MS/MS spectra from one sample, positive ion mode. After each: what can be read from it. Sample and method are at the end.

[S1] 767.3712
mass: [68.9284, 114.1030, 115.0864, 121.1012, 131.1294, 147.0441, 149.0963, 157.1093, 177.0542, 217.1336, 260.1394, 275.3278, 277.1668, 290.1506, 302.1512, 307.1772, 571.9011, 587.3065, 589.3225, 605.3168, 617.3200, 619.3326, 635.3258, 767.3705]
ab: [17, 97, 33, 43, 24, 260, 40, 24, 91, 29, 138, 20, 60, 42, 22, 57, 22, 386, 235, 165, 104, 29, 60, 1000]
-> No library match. Formula: undetermined. Losses from the precursor: C6H12O6 to 587.3065. Small ions: 131.1294 C5H15N4+, 121.1012 C9H13+, 115.0864 C5H11N2O+. Retention 4.2 min.

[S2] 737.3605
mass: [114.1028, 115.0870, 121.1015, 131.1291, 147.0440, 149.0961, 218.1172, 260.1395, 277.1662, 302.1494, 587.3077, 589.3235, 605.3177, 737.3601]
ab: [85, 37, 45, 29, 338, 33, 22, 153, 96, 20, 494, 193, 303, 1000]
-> Likely formula C35H52N4O13 ([M+H]+, ion C35H53N4O13+). Confidence 0.77. Retention 4.2 min.
Peak assignments: 737.3601 = C35H53N4O13+ (precursor); 302.1494 = C16H20N3O3+; 260.1395 = C14H18N3O2+; 218.1172 = C13H16NO2+; 149.0961 = C10H13O+; 147.0440 = C9H7O2+; 131.1291 = C5H15N4+; 121.1015 = C9H13+; 115.0870 = C5H11N2O+; 114.1028 = C5H12N3+

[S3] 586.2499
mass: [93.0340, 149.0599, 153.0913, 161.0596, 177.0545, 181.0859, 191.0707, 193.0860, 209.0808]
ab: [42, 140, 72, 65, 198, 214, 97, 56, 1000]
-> [M+NH4]+ of C27H36O13; a weak lead is Citrusin B, COc1cc(C(O)C(CO)Oc2c(OC)cc(C=CCO)cc2OC)ccc1OC1OC(CO)C(O)C(O)C1O or something close to it. Confidence 0.52. Retention 4.2 min.
Candidates for C27H36O13 [M+NH4]+, with the chance of each: Citrusin B, COc1cc(C(O)C(CO)Oc2c(OC)cc(C=CCO)cc2OC)ccc1OC1OC(CO)C(O)C(O)C1O, p=0.30; Guaiacylglycerol beta-sinapyl ether 7-O-glucoside, COc1cc(C(OC2OC(CO)C(O)C(O)C2O)C(CO)Oc2c(OC)cc(C=CCO)cc2OC)ccc1O, p=0.11; COc1cc(C(O)C(CO)Oc2c(OC)cc(C=CCOC3OC(CO)C(O)C(O)C3O)cc2OC)ccc1O, p=0.03; none of these, p=0.56
Peak assignments: 209.0808 = C11H13O4+; 193.0860 = C11H13O3+; 191.0707 = C11H11O3+; 181.0859 = C10H13O3+; 177.0545 = C10H9O3+; 161.0596 = C10H9O2+; 153.0913 = C9H13O2+; 149.0599 = C9H9O2+; 93.0340 = C6H5O+

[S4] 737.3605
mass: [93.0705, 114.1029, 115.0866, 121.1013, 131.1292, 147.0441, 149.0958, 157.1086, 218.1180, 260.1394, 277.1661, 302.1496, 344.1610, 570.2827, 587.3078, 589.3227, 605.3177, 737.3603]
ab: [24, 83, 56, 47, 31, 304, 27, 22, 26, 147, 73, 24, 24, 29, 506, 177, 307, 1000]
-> Likely formula C35H52N4O13 ([M+H]+, ion C35H53N4O13+). Confidence 0.77. Retention 4.2 min.
Peak assignments: 737.3603 = C35H53N4O13+ (precursor); 570.2827 = C30H40N3O8+ (C5H13NO5 lost); 344.1610 = C18H22N3O4+; 302.1496 = C16H20N3O3+; 260.1394 = C14H18N3O2+; 218.1180 = C13H16NO2+; 157.1086 = C6H13N4O+; 149.0958 = C10H13O+; 147.0441 = C9H7O2+; 131.1292 = C5H15N4+; 121.1013 = C9H13+; 115.0866 = C5H11N2O+; 114.1029 = C5H12N3+; 93.0705 = C7H9+

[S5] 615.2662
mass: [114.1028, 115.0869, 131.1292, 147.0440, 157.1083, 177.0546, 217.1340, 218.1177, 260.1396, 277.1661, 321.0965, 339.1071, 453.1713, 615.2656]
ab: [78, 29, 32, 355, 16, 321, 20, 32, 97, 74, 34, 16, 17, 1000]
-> Likely formula C30H38N4O10 ([M+H]+, ion C30H39N4O10+). Confidence 0.89. Retention 4.2 min.
Candidates for C30H38N4O10 [M+H]+, with the chance of each: COc1cc(C=CC(=O)OCC2OC(Oc3ccc(C=CC(=O)NCCCCNC(=N)N)cc3)C(O)C(O)C2O)ccc1O (in silico), p=0.20; none of these, p=0.80
Peak assignments: 615.2656 = C30H39N4O10+ (precursor); 260.1396 = C14H18N3O2+; 218.1177 = C13H16NO2+; 217.1340 = C13H17N2O+; 177.0546 = C10H9O3+; 157.1083 = C6H13N4O+; 147.0440 = C9H7O2+; 131.1292 = C5H15N4+; 115.0869 = C5H11N2O+; 114.1028 = C5H12N3+

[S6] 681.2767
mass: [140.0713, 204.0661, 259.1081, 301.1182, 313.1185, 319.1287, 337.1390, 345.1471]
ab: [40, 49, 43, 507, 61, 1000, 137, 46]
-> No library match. Tentative formulas, best first: C34H41N4O11+ (score 0.13, explains 91%). Retention 4.2 min.

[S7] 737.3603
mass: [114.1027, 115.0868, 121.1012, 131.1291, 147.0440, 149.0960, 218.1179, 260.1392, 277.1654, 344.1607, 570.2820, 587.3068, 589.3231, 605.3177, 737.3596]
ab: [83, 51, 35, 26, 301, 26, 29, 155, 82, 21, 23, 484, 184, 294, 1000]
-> Likely formula C35H52N4O13 ([M+H]+, ion C35H53N4O13+). Confidence 0.77. Retention 4.2 min.
Peak assignments: 737.3596 = C35H53N4O13+ (precursor); 570.2820 = C30H40N3O8+ (C5H13NO5 lost); 344.1607 = C18H22N3O4+; 260.1392 = C14H18N3O2+; 218.1179 = C13H16NO2+; 149.0960 = C10H13O+; 147.0440 = C9H7O2+; 131.1291 = C5H15N4+; 121.1012 = C9H13+; 115.0868 = C5H11N2O+; 114.1027 = C5H12N3+

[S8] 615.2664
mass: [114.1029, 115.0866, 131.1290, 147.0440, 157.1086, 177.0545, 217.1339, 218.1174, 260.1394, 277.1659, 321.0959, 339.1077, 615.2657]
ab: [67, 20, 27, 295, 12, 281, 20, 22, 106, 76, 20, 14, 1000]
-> Likely formula C30H38N4O10 ([M+H]+, ion C30H39N4O10+). Confidence 0.89. Retention 4.2 min.
Candidates for C30H38N4O10 [M+H]+, with the chance of each: COc1cc(C=CC(=O)OCC2OC(Oc3ccc(C=CC(=O)NCCCCNC(=N)N)cc3)C(O)C(O)C2O)ccc1O (in silico), p=0.20; none of these, p=0.80
Peak assignments: 615.2657 = C30H39N4O10+ (precursor); 339.1077 = C16H19O8+; 260.1394 = C14H18N3O2+; 218.1174 = C13H16NO2+; 217.1339 = C13H17N2O+; 177.0545 = C10H9O3+; 157.1086 = C6H13N4O+; 147.0440 = C9H7O2+; 131.1290 = C5H15N4+; 115.0866 = C5H11N2O+; 114.1029 = C5H12N3+

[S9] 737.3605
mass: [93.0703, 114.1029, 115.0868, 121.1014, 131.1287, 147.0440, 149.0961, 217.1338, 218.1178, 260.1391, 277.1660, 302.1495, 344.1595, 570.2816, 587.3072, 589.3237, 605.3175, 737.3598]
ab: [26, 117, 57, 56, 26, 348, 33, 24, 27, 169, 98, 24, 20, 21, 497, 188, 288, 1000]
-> Likely formula C35H52N4O13 ([M+H]+, ion C35H53N4O13+). Confidence 0.77. Retention 4.2 min.
Peak assignments: 737.3598 = C35H53N4O13+ (precursor); 570.2816 = C30H40N3O8+ (C5H13NO5 lost); 344.1595 = C18H22N3O4+; 302.1495 = C16H20N3O3+; 260.1391 = C14H18N3O2+; 218.1178 = C13H16NO2+; 217.1338 = C13H17N2O+; 149.0961 = C10H13O+; 147.0440 = C9H7O2+; 131.1287 = C5H15N4+; 121.1014 = C9H13+; 115.0868 = C5H11N2O+; 114.1029 = C5H12N3+; 93.0703 = C7H9+

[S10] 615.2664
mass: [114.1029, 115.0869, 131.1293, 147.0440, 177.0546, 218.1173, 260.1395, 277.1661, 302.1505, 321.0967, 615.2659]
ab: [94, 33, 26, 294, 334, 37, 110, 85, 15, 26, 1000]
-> Likely formula C30H38N4O10 ([M+H]+, ion C30H39N4O10+). Confidence 0.89. Retention 4.2 min.
Candidates for C30H38N4O10 [M+H]+, with the chance of each: COc1cc(C=CC(=O)OCC2OC(Oc3ccc(C=CC(=O)NCCCCNC(=N)N)cc3)C(O)C(O)C2O)ccc1O (in silico), p=0.20; none of these, p=0.80
Peak assignments: 615.2659 = C30H39N4O10+ (precursor); 321.0967 = C16H17O7+; 302.1505 = C16H20N3O3+; 260.1395 = C14H18N3O2+; 218.1173 = C13H16NO2+; 177.0546 = C10H9O3+; 147.0440 = C9H7O2+; 131.1293 = C5H15N4+; 115.0869 = C5H11N2O+; 114.1029 = C5H12N3+

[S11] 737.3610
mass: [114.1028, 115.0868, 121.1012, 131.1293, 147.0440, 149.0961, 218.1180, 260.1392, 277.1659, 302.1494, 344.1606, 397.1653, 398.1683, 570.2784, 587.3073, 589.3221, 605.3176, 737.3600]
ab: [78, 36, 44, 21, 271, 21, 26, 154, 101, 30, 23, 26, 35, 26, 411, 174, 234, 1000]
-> Likely formula C35H52N4O13 ([M+H]+, ion C35H53N4O13+). Confidence 0.77. Retention 4.2 min.
Peak assignments: 737.3600 = C35H53N4O13+ (precursor); 398.1683 = C15H28NO11+; 344.1606 = C18H22N3O4+; 302.1494 = C16H20N3O3+; 260.1392 = C14H18N3O2+; 218.1180 = C13H16NO2+; 149.0961 = C10H13O+; 147.0440 = C9H7O2+; 131.1293 = C5H15N4+; 121.1012 = C9H13+; 115.0868 = C5H11N2O+; 114.1028 = C5H12N3+

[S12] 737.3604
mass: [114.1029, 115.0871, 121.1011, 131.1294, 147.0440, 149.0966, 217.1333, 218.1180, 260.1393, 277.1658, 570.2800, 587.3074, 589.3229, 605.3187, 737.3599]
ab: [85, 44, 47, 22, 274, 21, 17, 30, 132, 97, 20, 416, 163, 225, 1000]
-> Likely formula C35H52N4O13 ([M+H]+, ion C35H53N4O13+). Confidence 0.77. Retention 4.3 min.
Peak assignments: 737.3599 = C35H53N4O13+ (precursor); 260.1393 = C14H18N3O2+; 218.1180 = C13H16NO2+; 217.1333 = C13H17N2O+; 149.0966 = C10H13O+; 147.0440 = C9H7O2+; 131.1294 = C5H15N4+; 121.1011 = C9H13+; 115.0871 = C5H11N2O+; 114.1029 = C5H12N3+

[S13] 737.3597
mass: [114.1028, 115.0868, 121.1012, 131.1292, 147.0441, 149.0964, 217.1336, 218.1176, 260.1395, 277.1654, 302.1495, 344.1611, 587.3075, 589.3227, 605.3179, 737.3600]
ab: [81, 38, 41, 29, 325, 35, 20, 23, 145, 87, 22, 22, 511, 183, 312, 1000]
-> Likely formula C35H52N4O13 ([M+H]+, ion C35H53N4O13+). Confidence 0.77. Retention 4.3 min.
Peak assignments: 737.3600 = C35H53N4O13+ (precursor); 344.1611 = C18H22N3O4+; 302.1495 = C16H20N3O3+; 260.1395 = C14H18N3O2+; 218.1176 = C13H16NO2+; 217.1336 = C13H17N2O+; 149.0964 = C10H13O+; 147.0441 = C9H7O2+; 131.1292 = C5H15N4+; 121.1012 = C9H13+; 115.0868 = C5H11N2O+; 114.1028 = C5H12N3+

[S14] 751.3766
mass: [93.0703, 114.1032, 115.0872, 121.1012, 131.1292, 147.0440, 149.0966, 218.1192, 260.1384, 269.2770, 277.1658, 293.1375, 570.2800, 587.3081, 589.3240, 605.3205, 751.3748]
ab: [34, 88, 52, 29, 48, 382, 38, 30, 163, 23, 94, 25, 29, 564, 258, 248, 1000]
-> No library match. Formula: undetermined. Losses from the precursor: C6H10O4 to 605.3205, C6H10O5 to 589.3240. Small ions: 149.0966 C10H13O+, 131.1292 C5H15N4+, 121.1012 C9H13+, 115.0872 C5H11N2O+, 93.0703 C7H9+. Retention 4.3 min.

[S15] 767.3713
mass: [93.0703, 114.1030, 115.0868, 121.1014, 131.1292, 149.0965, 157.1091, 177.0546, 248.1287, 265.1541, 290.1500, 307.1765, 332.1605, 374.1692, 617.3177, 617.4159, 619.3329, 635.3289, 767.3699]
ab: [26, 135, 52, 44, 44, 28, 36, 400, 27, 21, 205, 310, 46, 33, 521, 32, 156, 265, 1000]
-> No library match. Formula: undetermined. Losses from the precursor: C5H8O4 to 635.3289. Small ions: 149.0965 C10H13O+, 131.1292 C5H15N4+, 121.1014 C9H13+, 115.0868 C5H11N2O+. Retention 4.3 min.

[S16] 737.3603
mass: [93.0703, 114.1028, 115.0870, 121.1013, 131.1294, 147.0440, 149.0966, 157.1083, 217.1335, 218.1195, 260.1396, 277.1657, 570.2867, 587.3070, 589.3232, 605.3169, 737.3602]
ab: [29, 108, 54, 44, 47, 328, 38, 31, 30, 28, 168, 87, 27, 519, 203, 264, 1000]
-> Likely formula C35H52N4O13 ([M+H]+, ion C35H53N4O13+). Confidence 0.77. Retention 4.3 min.
Peak assignments: 737.3602 = C35H53N4O13+ (precursor); 570.2867 = C23H44N3O13+ (C12H9N lost); 260.1396 = C14H18N3O2+; 217.1335 = C13H17N2O+; 157.1083 = C6H13N4O+; 149.0966 = C10H13O+; 147.0440 = C9H7O2+; 131.1294 = C5H15N4+; 121.1013 = C9H13+; 115.0870 = C5H11N2O+; 114.1028 = C5H12N3+; 93.0703 = C7H9+

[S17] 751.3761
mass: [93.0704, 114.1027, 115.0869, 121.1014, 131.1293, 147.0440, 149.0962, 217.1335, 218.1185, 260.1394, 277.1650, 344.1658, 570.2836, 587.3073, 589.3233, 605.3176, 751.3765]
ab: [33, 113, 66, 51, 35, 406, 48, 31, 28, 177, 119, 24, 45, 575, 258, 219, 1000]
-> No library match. Formula: undetermined. Losses from the precursor: C6H10O4 to 605.3176, C6H10O5 to 589.3233. Small ions: 131.1293 C5H15N4+, 121.1014 C9H13+, 115.0869 C5H11N2O+, 114.1027 C5H12N3+, 93.0704 C7H9+. Retention 4.3 min.

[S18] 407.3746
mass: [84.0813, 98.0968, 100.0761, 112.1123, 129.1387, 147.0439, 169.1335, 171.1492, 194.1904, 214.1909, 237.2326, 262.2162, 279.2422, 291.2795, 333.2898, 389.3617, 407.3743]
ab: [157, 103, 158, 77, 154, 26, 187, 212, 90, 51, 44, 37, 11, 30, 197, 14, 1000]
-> Ion formula probably C24H47N4O+. Confidence 0.67. Retention 4.3 min.
Peak assignments: 407.3743 = C24H47N4O+ (precursor); 333.2898 = C21H37N2O+ (C3H10N2 lost); 291.2795 = C19H35N2+ (C5H12N2O lost); 262.2162 = C17H28NO+ (C7H19N3 lost); 237.2326 = C15H29N2+ (C9H18N2O lost); 214.1909 = C11H24N3O+ (C13H23N lost); 194.1904 = C13H24N+; 171.1492 = C9H19N2O+; 169.1335 = C9H17N2O+; 129.1387 = C7H17N2+; 112.1123 = C7H14N+; 100.0761 = C5H10NO+; 98.0968 = C6H12N+; 84.0813 = C5H10N+

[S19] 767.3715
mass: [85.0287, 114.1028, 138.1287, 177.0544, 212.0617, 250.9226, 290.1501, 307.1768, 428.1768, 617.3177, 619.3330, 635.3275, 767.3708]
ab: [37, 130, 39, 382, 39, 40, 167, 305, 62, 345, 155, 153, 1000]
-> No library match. Formula: undetermined. Small ions: 138.1287 C9H16N+, 114.1028 C5H12N3+, 85.0287 C4H5O2+. Retention 4.3 min.

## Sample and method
Species: Albizia julibrissin
Instrument: Orbitrap Fusion
Sample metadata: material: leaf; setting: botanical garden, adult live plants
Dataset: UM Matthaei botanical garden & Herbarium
Keywords: Plant peptides
Repository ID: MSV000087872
